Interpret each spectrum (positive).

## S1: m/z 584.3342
* 60.081=127 <C3H10N+>
* 71.073=62
* 86.097=482 <C5H12N+>
* 98.984=57 <H4O4P+>
* 104.107=650 <C5H14NO+>
* 125.000=272 <C2H6O4P+>
* 184.073=1000 <C5H15NO4P+>
* 185.077=50
* 566.324=107 <C30H49NO7P+>
* 584.335=49 <precursor>
Interpretation: A weak lead: LPC 22:6;O, C30H50NO8P, [M+H]+. Confidence 0.59. Elutes at 2.8 min.

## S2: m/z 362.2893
* 55.019=106 <C3H3O+>
* 55.055=361 <C4H7+>
* 57.034=111 <C3H5O+>
* 67.055=976 <C5H7+>
* 69.070=194 <C5H9+>
* 71.086=253 <C5H11+>
* 79.055=265 <C6H7+>
* 81.070=506 <C6H9+>
* 83.086=287 <C6H11+>
* 91.055=351 <C7H7+>
* 93.070=295 <C7H9+>
* 95.050=119 <C6H7O+>
* 95.086=303 <C7H11+>
* 97.065=105 <C6H9O+>
* 97.101=245 <C7H13+>
* 99.081=152 <C6H11O+>
* 105.070=218 <C8H9+>
* 107.049=102 <C7H7O+>
* 107.086=269 <C8H11+>
* 109.101=949 <C8H13+>
* 117.070=105 <C9H9+>
* 119.086=202 <C9H11+>
* 121.101=99 <C9H13+>
* 125.096=201 <C8H13O+>
* 131.086=156 <C10H11+>
* 133.101=104 <C10H13+>
* 137.096=100 <C9H13O+>
* 155.106=379 <C9H15O2+>
* 173.117=771 <C9H17O3+>
* 174.121=97
* 187.133=1000 <C10H19O3+>
* 188.136=119
* 195.138=110 <C12H19O2+>
* 203.127=302 <C10H19O4+>
* 277.216=408 <C18H29O2+>
* 309.242=187 <C19H33O3+>
Interpretation: C19H40NO5+; most likely C19H36O5 as [M+NH4]+. No structure assigned. Likely class: Fatty Acyls. Confidence 0.97. Elutes at 2.8 min.

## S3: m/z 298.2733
* 55.055=178 <C4H7+>
* 56.050=136 <C3H6N+>
* 57.071=72 <C4H9+>
* 60.045=92 <C2H6NO+>
* 67.055=224 <C5H7+>
* 69.070=154 <C5H9+>
* 71.086=48 <C5H11+>
* 79.055=137 <C6H7+>
* 81.070=237 <C6H9+>
* 82.066=74 <C5H8N+>
* 83.086=95 <C6H11+>
* 91.055=86 <C7H7+>
* 93.070=112 <C7H9+>
* 95.086=188 <C7H11+>
* 97.101=50 <C7H13+>
* 105.070=63 <C8H9+>
* 107.086=63 <C8H11+>
* 109.101=84 <C8H13+>
* 119.086=53 <C9H11+>
* 121.101=59 <C9H13+>
* 145.101=122 <C11H13+>
* 250.253=66 <C17H32N+>
* 262.252=56 <C18H32N+>
* 279.231=46
* 280.263=1000 <C18H34NO+>
* 281.266=191
Interpretation: A weak lead: SPB 18:2;O2, C18H35NO2, [M+H]+. Confidence 0.56. Elutes at 2.8 min.

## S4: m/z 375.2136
* 55.055=23 <C4H7+>
* 67.055=59 <C5H7+>
* 69.070=30 <C5H9+>
* 79.055=55 <C6H7+>
* 81.070=72 <C6H9+>
* 83.049=18 <C5H7O+>
* 83.086=17 <C6H11+>
* 91.055=61 <C7H7+>
* 93.070=43 <C7H9+>
* 95.049=16 <C6H7O+>
* 95.086=46 <C7H11+>
* 105.070=51 <C8H9+>
* 107.086=41 <C8H11+>
* 109.065=20 <C7H9O+>
* 109.101=23 <C8H13+>
* 117.070=30 <C9H9+>
* 119.086=38 <C9H11+>
* 121.101=26 <C9H13+>
* 129.070=22 <C10H9+>
* 131.085=32 <C10H11+>
* 133.101=29 <C10H13+>
* 143.086=26 <C11H11+>
* 145.101=35 <C11H13+>
* 147.116=16 <C11H15+>
* 155.085=17 <C12H11+>
* 157.101=23 <C12H13+>
* 159.117=25 <C12H15+>
* 199.148=20 <C15H19+>
* 307.187=91 <C16H28NaO4+>
* 355.262=123
* 356.265=49
* 357.213=100
* 358.217=21
* 359.219=20
* 373.244=250
* 375.213=1000 <precursor>
Interpretation: Tentative composition C20H32NaO5+. Confidence 0.71. Elutes at 2.8 min.

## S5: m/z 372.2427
* 55.055=45 <C4H7+>
* 57.071=26 <C4H9+>
* 67.055=74 <C5H7+>
* 69.070=49 <C5H9+>
* 71.086=24 <C5H11+>
* 79.055=65 <C6H7+>
* 81.070=86 <C6H9+>
* 83.086=23 <C6H11+>
* 85.029=193
* 91.055=63 <C7H7+>
* 93.070=69 <C7H9+>
* 95.049=24
* 95.086=70 <C7H11+>
* 105.070=78 <C8H9+>
* 107.086=63 <C8H11+>
* 109.101=44 <C8H13+>
* 117.070=30 <C9H9+>
* 119.086=54 <C9H11+>
* 121.102=25 <C9H13+>
* 131.086=34 <C10H11+>
* 133.101=42 <C10H13+>
* 135.117=27 <C10H15+>
* 143.085=27 <C11H11+>
* 145.101=43 <C11H13+>
* 147.117=30 <C11H15+>
* 159.116=35
* 185.133=24 <C14H17+>
* 199.148=29 <C15H19+>
* 239.179=22
* 268.263=87
* 355.263=198
* 356.211=280 <C24H26N3+>
* 356.264=22
* 357.215=95
* 370.295=57
* 372.243=1000 <precursor>
Interpretation: C25H30N3+; most likely C25H30N3 as [M]+. No structure assigned. Confidence 0.70. Elutes at 2.8 min.
Possible structures for C25H30N3 [M]+ (probability): Gentian violet cation, CN(C)c1ccc(C(=C2C=CC(=[N+](C)C)C=C2)c2ccc(N(C)C)cc2)cc1 (14%); not listed (86%)

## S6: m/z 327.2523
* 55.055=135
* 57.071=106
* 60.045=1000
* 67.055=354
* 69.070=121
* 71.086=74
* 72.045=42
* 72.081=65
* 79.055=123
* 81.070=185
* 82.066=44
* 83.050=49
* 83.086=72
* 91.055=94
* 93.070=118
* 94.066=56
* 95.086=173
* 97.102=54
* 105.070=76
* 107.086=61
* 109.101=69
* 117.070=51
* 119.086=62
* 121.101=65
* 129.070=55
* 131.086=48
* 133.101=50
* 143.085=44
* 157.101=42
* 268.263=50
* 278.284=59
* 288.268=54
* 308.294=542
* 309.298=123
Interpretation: Ion formula C19H35O4+; adduct and structure open. Some main peaks are unassigned, so the spectrum may be mixed. Elutes at 2.8 min.

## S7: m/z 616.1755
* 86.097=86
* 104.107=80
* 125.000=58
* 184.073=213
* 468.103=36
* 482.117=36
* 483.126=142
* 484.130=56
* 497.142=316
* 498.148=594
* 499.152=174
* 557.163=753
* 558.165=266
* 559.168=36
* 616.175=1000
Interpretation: Low-mass fragments fit 104.107 C5H14NO+, 86.097 C5H12N+. No confident formula. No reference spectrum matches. Elutes at 2.8 min.

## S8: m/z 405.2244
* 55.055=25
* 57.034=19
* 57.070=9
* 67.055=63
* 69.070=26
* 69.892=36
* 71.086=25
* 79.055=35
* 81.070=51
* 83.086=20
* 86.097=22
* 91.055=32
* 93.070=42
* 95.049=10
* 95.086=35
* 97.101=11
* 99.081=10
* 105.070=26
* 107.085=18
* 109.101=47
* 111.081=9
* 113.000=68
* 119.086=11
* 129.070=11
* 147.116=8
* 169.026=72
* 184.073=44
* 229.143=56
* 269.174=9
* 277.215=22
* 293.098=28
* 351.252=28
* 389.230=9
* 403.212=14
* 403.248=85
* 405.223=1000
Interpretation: Low-mass fragments fit 147.116 C11H15+, 129.070 C10H9+, 119.086 C9H11+, 109.101 C8H13+, 107.085 C8H11+, 105.070 C8H9+, 97.101 C7H13+, 95.086 C7H11+, 93.070 C7H9+, 91.055 C7H7+, 86.097 C5H12N+, 83.086 C6H11+, 81.070 C6H9+, 79.055 C6H7+, 71.086 C5H11+, 69.070 C5H9+, 67.055 C5H7+, 57.070 C4H9+, 57.034 C3H5O+, 55.055 C4H7+. No confident formula. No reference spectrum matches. Elutes at 2.8 min.

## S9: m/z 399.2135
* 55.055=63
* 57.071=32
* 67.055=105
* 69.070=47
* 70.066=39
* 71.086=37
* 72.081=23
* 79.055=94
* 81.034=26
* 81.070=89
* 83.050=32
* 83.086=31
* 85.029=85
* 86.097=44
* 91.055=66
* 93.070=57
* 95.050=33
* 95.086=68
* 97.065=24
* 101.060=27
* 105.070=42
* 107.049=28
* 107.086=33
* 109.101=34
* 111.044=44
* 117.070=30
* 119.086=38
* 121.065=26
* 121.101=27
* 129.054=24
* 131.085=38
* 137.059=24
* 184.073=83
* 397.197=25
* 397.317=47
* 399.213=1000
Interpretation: Low-mass fragments fit 131.085 C10H11+, 121.101 C9H13+, 121.065 C8H9O+, 119.086 C9H11+, 117.070 C9H9+, 111.044 C6H7O2+, 109.101 C8H13+, 107.086 C8H11+, 107.049 C7H7O+, 105.070 C8H9+, 101.060 C5H9O2+, 97.065 C6H9O+, 95.086 C7H11+, 95.050 C6H7O+, 93.070 C7H9+, 91.055 C7H7+, 86.097 C5H12N+, 85.029 C4H5O2+, 83.086 C6H11+, 83.050 C5H7O+, 81.070 C6H9+, 81.034 C5H5O+, 79.055 C6H7+, 72.081 C4H10N+, 71.086 C5H11+, 70.066 C4H8N+, 69.070 C5H9+, 67.055 C5H7+, 57.071 C4H9+, 55.055 C4H7+. No confident formula. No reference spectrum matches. Elutes at 2.8 min.

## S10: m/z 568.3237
* 58.066=97 <C3H8N+>
* 59.074=141
* 60.081=89 <C3H10N+>
* 86.097=337 <C5H12N+>
* 104.107=518 <C5H14NO+>
* 125.000=203 <C2H6O4P+>
* 184.073=1000 <C5H15NO4P+>
* 185.077=45
* 299.112=67 <C14H19O7+>
* 312.119=54
* 423.237=64 <C23H35O7+>
Interpretation: A weak lead: PC 18:1;O2, C26H50NO10P, [M+H]+. Confidence 0.66. Elutes at 2.8 min.

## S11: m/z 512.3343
* 60.081=164 <C3H10N+>
* 71.074=62
* 86.097=502 <C5H12N+>
* 98.984=47 <H4O4P+>
* 104.107=1000 <C5H14NO+>
* 105.110=52
* 125.000=282 <C2H6O4P+>
* 184.073=828 <C5H15NO4P+>
* 185.077=60
* 494.323=47 <C24H49NO7P+>
* 512.334=296 <precursor>
Interpretation: A weak lead: LPC 16:0;O, C24H50NO8P, [M+H]+. Confidence 0.97. Elutes at 2.8 min.

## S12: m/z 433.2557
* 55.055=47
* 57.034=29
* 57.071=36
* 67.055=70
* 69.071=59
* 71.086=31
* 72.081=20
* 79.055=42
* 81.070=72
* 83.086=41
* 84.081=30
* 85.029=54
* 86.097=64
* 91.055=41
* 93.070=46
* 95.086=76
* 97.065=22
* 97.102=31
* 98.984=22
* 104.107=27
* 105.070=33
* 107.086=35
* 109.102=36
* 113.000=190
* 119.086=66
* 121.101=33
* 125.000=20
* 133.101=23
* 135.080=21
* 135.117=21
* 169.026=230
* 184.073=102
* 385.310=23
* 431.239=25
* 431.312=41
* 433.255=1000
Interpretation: Low-mass fragments fit 135.117 C10H15+, 133.101 C10H13+, 121.101 C9H13+, 119.086 C9H11+, 109.102 C8H13+, 107.086 C8H11+, 105.070 C8H9+, 104.107 C5H14NO+, 97.102 C7H13+, 97.065 C6H9O+, 95.086 C7H11+, 93.070 C7H9+, 91.055 C7H7+, 86.097 C5H12N+, 85.029 C4H5O2+, 84.081 C5H10N+, 83.086 C6H11+, 81.070 C6H9+, 79.055 C6H7+, 72.081 C4H10N+, 71.086 C5H11+, 69.071 C5H9+, 67.055 C5H7+, 57.071 C4H9+, 57.034 C3H5O+, 55.055 C4H7+. No confident formula. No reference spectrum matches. Elutes at 2.9 min.

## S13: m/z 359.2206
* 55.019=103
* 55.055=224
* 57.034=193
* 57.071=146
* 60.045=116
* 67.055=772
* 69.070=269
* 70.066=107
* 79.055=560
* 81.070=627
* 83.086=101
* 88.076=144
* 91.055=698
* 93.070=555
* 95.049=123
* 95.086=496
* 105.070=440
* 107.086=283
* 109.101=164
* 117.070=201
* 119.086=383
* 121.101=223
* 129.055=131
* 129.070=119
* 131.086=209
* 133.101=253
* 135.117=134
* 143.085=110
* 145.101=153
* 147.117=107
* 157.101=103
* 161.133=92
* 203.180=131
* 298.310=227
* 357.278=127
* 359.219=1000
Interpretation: Low-mass fragments fit 161.133 C12H17+, 157.101 C12H13+, 147.117 C11H15+, 145.101 C11H13+, 143.085 C11H11+, 135.117 C10H15+, 133.101 C10H13+, 131.086 C10H11+, 129.070 C10H9+, 129.055 C6H9O3+, 121.101 C9H13+, 119.086 C9H11+, 117.070 C9H9+, 109.101 C8H13+, 107.086 C8H11+, 105.070 C8H9+, 95.086 C7H11+, 95.049 C6H7O+, 93.070 C7H9+, 91.055 C7H7+, 88.076 C4H10NO+, 83.086 C6H11+, 81.070 C6H9+, 79.055 C6H7+, 70.066 C4H8N+, 69.070 C5H9+, 67.055 C5H7+, 60.045 C2H6NO+, 57.071 C4H9+, 57.034 C3H5O+, 55.055 C4H7+, 55.019 C3H3O+. No confident formula. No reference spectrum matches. Elutes at 2.9 min.

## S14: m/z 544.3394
* 60.081=71 <C3H10N+>
* 86.097=330 <C5H12N+>
* 104.107=112 <C5H14NO+>
* 125.000=218
* 184.073=1000
* 185.077=44
* 544.339=41 <precursor>
Interpretation: Tentative composition C26H52NNaO7P+. This ion alone may not settle the call. Confidence 0.82. Elutes at 2.9 min.

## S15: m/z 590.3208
* 60.081=46 <C3H10N+>
* 67.055=76 <C5H7+>
* 71.073=52
* 79.055=78 <C6H7+>
* 86.097=332 <C5H12N+>
* 91.055=95 <C7H7+>
* 93.070=54 <C7H9+>
* 104.107=1000 <C5H14NO+>
* 105.110=52
* 146.982=233 <C2H5NaO4P+>
* 184.073=42
* 407.255=49
* 531.248=443 <C27H41NaO7P+>
* 532.251=126
* 590.321=177 <precursor>
Interpretation: A weak lead: LPC 22:6, C30H50NO7P, [M+Na]+. Confidence 0.70. Elutes at 2.9 min.

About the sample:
Sample origin: Mus musculus
Mass spectrometer: Q Exactive Plus
Preparation in this study: Tissue homogenised in water, extracted with 50% methanol then 3:1 dichloromethane:methanol, pooled; Kinetex C8 UHPLC, Q Exactive Plus, positive mode data-dependent MS/MS.
Strain: C3H/HeJ
Treatment: infected, vehicle (water)
Method: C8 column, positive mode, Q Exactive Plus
Health: acute Chagas disease
Material: oesophagus
Time: 17 days after infection
Dataset: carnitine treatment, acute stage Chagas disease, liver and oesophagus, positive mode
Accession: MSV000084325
